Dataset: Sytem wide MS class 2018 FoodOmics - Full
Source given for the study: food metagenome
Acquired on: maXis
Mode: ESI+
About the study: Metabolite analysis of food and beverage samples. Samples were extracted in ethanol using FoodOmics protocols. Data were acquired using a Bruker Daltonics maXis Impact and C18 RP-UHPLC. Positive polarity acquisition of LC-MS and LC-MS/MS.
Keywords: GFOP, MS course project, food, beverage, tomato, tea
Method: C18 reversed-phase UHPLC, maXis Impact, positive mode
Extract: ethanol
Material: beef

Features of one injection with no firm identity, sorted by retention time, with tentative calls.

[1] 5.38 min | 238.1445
109.0651/8 [C7H9O+ loss of C6H11NO2] 119.0846/4 136.1117/28 [C9H14N+ loss of C4H6O3] 137.0957/6 [C9H13O+ loss of C4H7NO2] 148.0758/16 [C9H10NO+ loss of C4H10O2] 149.0821/4 150.1274/4 [C10H16N+ loss of C3H4O3] 178.1223/100 [C11H16NO+ loss of C2H4O2] 179.1276/8 238.1443/8 [precursor]
Interpretation: C13H20NO3+; most likely C13H19NO3 as [M+H]+. No structure assigned.

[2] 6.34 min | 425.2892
148.0037/6 215.0887/45 [C8H16NaO5+] 216.0853/4 217.1051/6 422.3122/4 425.2892/100 [precursor]
Interpretation: C22H42NaO6+; most likely C22H42O6 as [M+Na]+. No structure assigned. This scan alone may not settle the call.

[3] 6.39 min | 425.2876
171.0611/7 173.0782/4 [C6H14NaO4+] 215.0896/67 216.0949/7 217.1049/8 [C8H18NaO5+] 425.2883/100 [precursor]
Interpretation: C22H42NaO6+; most likely C22H42O6 as [M+Na]+. No structure assigned.

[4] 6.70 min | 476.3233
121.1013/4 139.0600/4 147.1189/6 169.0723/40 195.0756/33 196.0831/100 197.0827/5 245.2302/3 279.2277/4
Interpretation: Unassigned.

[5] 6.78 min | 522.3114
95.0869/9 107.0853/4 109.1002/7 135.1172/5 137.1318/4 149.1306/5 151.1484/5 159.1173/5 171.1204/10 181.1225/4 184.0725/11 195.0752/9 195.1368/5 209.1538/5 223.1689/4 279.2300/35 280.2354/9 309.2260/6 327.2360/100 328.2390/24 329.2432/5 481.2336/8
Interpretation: Fragments with one fitting formula: 159.1173 C12H15+, 151.1484 C11H19+, 135.1172 C10H15+.

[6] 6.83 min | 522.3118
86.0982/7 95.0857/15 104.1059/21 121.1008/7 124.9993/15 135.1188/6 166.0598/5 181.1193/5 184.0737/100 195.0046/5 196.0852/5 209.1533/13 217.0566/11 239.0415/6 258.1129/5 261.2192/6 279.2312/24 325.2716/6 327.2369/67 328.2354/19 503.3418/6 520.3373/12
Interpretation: Fragments with one fitting formula: 121.1008 C9H13+, 104.1059 C5H14NO+, 95.0857 C7H11+.

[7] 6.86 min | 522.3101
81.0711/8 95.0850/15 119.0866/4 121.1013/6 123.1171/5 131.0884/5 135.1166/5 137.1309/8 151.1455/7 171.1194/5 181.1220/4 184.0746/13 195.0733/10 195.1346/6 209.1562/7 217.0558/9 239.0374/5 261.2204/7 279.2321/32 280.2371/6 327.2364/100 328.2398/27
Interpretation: Fragments with one fitting formula: 123.1171 C9H15+, 121.1013 C9H13+, 95.0850 C7H11+.

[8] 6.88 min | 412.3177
70.0672/10 83.0844/8 [C6H11+] 95.0858/13 [C7H11+] 97.1027/5 107.0850/5 [C8H11+] 109.0990/8 111.0784/5 111.1167/8 [C8H15+] 113.0707/65 [C5H9N2O+] 114.0553/14 [C5H8NO2+] 115.0897/11 121.1009/23 [C9H13+] 135.1137/28 159.0767/100 [C6H11N2O3+] 160.0805/9 177.1627/5 [C13H21+] 219.2091/8 [C16H27+ loss of C6H15N3O4] 237.2208/13 [C16H29O+ loss of C6H13N3O3] 395.2827/5
Interpretation: Tentatively the lipid FA 16:1 amide of citrulline (C22H41N3O4, [M+H]+).

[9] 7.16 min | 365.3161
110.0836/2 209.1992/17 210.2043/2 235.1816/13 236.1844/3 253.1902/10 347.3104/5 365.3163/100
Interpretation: The ion is C22H41N2O2+. This scan alone may not settle the call.

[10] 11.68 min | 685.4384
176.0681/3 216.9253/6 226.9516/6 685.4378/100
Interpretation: Ion formula probably C42H63NaO4P+. This ion alone may not settle the call.

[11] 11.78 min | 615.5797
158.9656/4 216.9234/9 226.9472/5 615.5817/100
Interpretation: Reads as inorganic or metal-containing ion. This scan alone may not settle the call.

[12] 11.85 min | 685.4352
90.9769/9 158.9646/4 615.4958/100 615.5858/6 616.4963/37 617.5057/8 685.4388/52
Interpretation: Ion formula probably C42H63NaO4P+. This ion alone may not settle the call. Much of the strong signal is not assigned to this ion.

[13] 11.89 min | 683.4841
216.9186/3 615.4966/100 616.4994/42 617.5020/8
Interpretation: Tentative formulas, best first: C39H72O5PS+, score 0.09.

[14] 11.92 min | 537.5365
200.9535/5 281.2931/11 [C18H37N2+] 282.2801/100 [C18H36NO+] 283.2838/12 299.3066/21 [C18H39N2O+] 300.3089/7
Interpretation: Tentatively N-[2-(hexadecanoylamino)ethyl]hexadecanamide, CCCCCCCCCCCCCCCC(=O)NCCNC(=O)CCCCCCCCCCCCCCC or a related isomer (C34H68N2O2, [M+H]+). Likely class: Fatty Acyls.
Ranked candidates for C34H68N2O2 [M+H]+: N-[2-(hexadecanoylamino)ethyl]hexadecanamide, CCCCCCCCCCCCCCCC(=O)NCCNC(=O)CCCCCCCCCCCCCCC (68%); not listed (32%)

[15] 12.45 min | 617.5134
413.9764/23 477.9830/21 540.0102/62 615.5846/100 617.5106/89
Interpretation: Reads as inorganic or metal-containing ion. This scan alone may not settle the call.

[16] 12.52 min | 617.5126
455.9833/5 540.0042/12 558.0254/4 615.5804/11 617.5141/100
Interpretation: Reads as inorganic or metal-containing ion. This scan alone may not settle the call.

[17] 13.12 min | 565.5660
158.9633/13 200.9516/6 226.9495/14 281.2943/17 [C18H37N2+] 282.2784/97 [C18H36NO+] 283.2827/26 299.3078/19 300.3110/9 309.3265/17 [C20H41N2+] 310.3105/100 [C20H40NO+] 311.3145/22 327.3362/22 [C20H43N2O+] 328.3370/7 565.5668/7 [precursor]
Interpretation: [M+H]+ of C36H72N2O2; probably N-[2-(hexadecanoylamino)ethyl]octadecanamide, CCCCCCCCCCCCCCCCCC(=O)NCCNC(=O)CCCCCCCCCCCCCCC or a near isomer.
Ranked candidates for C36H72N2O2 [M+H]+: N-[2-(hexadecanoylamino)ethyl]octadecanamide, CCCCCCCCCCCCCCCCCC(=O)NCCNC(=O)CCCCCCCCCCCCCCC (73%); not listed (27%)

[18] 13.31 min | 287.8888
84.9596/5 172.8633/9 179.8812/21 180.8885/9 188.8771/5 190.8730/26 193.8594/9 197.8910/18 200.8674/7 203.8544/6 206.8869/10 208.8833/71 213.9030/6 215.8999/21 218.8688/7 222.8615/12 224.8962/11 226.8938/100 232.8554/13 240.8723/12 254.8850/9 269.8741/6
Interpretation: Reads as inorganic or metal-containing ion.

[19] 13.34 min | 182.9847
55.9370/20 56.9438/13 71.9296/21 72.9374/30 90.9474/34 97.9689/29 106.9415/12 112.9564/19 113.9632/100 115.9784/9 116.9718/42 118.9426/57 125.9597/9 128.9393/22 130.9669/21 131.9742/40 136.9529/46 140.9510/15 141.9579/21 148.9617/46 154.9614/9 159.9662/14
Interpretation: Reads as inorganic or metal-containing ion.
